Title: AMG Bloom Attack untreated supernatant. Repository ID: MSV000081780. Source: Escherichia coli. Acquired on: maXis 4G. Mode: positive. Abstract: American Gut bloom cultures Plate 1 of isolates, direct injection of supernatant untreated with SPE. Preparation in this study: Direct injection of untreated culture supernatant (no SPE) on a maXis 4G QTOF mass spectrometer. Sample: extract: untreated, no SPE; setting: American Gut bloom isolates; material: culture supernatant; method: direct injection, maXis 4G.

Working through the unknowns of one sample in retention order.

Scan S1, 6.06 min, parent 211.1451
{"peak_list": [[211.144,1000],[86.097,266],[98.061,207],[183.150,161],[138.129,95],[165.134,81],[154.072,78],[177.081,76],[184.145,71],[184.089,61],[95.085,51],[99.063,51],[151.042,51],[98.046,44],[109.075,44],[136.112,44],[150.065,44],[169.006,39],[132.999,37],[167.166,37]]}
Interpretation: Ion C11H19N2O2+, likely [M+H]+ of C11H18N2O2; structure open.

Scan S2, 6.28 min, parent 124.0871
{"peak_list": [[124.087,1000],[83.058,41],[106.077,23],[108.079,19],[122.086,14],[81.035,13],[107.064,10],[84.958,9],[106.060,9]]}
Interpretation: The ion is C6H10N3+. A better scan would help confirm this.

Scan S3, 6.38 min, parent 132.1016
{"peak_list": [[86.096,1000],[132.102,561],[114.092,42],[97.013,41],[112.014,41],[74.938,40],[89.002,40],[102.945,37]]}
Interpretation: Tentatively Leucine, CC(C)CC(N)C(=O)O or a related isomer (C6H13NO2, [M+H]+). Estimated probability 0.62.
Peak formulas, by exact mass: 86.096 C5H12N+ (CH2O2 lost); 114.092 C6H12NO+ (H2O lost); 132.102 C6H14NO2+ precursor
Structure candidates for C6H13NO2 [M+H]+, most likely first: Leucine, CC(C)CC(N)C(=O)O (62%); Isoleucine, CCC(C)C(N)C(=O)O (6%); none of these (32%)

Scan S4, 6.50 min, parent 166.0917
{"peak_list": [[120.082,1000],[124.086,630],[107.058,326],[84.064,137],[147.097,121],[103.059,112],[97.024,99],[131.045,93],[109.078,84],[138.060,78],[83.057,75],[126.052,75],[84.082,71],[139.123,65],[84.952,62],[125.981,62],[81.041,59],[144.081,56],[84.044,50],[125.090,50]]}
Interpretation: No annotation.

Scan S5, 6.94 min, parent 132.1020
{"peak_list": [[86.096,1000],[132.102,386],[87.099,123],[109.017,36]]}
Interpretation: Tentatively Leucine, CC(C)CC(N)C(=O)O or a related isomer (C6H13NO2, [M+H]+). Estimated probability 0.51.
Peak formulas, by exact mass: 86.096 C5H12N+ (CH2O2 lost); 132.102 C6H14NO2+ precursor
Structure candidates for C6H13NO2 [M+H]+, most likely first: Leucine, CC(C)CC(N)C(=O)O (51%); Isoleucine, CCC(C)C(N)C(=O)O (7%); none of these (42%)

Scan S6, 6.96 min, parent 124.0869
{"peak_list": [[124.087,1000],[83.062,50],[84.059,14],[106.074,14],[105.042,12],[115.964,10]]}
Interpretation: The ion is C6H10N3+. A better scan would help confirm this.

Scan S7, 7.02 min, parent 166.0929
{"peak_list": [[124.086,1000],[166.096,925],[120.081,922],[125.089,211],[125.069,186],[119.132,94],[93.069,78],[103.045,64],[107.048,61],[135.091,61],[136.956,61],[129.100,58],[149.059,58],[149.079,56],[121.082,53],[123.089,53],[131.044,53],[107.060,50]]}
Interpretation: No annotation.

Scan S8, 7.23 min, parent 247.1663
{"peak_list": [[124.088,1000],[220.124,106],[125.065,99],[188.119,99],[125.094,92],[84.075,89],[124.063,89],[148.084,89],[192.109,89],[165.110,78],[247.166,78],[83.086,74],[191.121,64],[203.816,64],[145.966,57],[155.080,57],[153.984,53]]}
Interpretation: Best ion formula, uncertain: C11H23N2O4+. Estimated probability 0.70.
Peak formulas, by exact mass: 83.086 C6H11+; 247.166 C11H23N2O4+ precursor

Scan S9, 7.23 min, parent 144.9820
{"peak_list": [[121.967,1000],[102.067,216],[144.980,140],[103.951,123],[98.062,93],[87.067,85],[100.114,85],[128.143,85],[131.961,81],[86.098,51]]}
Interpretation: Best ion formula, uncertain: C2H7ClO3P+. Much of the strong signal is not assigned to this ion.

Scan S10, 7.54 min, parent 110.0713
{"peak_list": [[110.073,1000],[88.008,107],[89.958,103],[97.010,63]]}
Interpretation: Best ion formula, uncertain: C5H8N3+.

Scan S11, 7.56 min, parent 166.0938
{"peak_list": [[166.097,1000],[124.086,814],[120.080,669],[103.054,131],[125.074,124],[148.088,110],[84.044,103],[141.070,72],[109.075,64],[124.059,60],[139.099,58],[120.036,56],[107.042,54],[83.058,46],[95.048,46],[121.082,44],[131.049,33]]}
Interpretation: Low-mass fragments fit 84.044 C4H6NO+.

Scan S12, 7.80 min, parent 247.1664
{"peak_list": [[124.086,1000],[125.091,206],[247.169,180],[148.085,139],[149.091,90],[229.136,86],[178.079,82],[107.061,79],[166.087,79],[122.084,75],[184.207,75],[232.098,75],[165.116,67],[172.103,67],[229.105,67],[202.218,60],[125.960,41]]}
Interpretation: The ion is C12H19N6+. A better scan would help confirm this. Estimated probability 0.95.
Peak formulas, by exact mass: 107.061 C6H7N2+; 124.086 C6H10N3+; 247.169 C12H19N6+ precursor

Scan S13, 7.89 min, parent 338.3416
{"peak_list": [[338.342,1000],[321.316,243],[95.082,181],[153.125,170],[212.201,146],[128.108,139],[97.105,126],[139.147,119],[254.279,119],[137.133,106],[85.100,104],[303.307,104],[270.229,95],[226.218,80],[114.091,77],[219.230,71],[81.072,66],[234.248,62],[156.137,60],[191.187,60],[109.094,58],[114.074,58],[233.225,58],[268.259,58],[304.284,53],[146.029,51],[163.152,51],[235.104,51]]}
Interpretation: A weak lead: FA 22:1 amide, C22H43NO, [M+H]+.

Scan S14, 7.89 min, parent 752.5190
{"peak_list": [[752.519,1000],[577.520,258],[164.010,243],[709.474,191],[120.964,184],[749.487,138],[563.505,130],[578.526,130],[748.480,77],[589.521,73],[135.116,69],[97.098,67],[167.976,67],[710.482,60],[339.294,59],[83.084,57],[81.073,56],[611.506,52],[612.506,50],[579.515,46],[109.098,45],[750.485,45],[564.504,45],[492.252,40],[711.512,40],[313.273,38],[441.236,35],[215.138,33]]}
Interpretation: Best ion formula, uncertain: C40H76NNaO8P+.
Peak formulas, by exact mass: 135.116 C10H15+; 313.273 C19H37O3+; 339.294 C24H37N+•; 612.506 C34H72NNaO4P+; 709.474 C38H71NaO8P+ (C2H5N lost); 752.519 C40H76NNaO8P+ precursor

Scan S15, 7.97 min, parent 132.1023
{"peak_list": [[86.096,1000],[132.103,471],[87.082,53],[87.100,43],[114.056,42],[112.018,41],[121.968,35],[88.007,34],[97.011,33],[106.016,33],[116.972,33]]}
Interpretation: Ion C6H14NO2+, likely [M+H]+ of C6H13NO2; structure open. A better scan would help confirm this. Estimated probability 0.93.
Peak formulas, by exact mass: 86.096 C5H12N+ (CH2O2 lost); 132.103 C6H14NO2+ precursor
Structure candidates for C6H13NO2 [M+H]+, most likely first: Leucine, CC(C)CC(N)C(=O)O (47%); Isoleucine, CCC(C)C(N)C(=O)O (6%); none of these (47%)
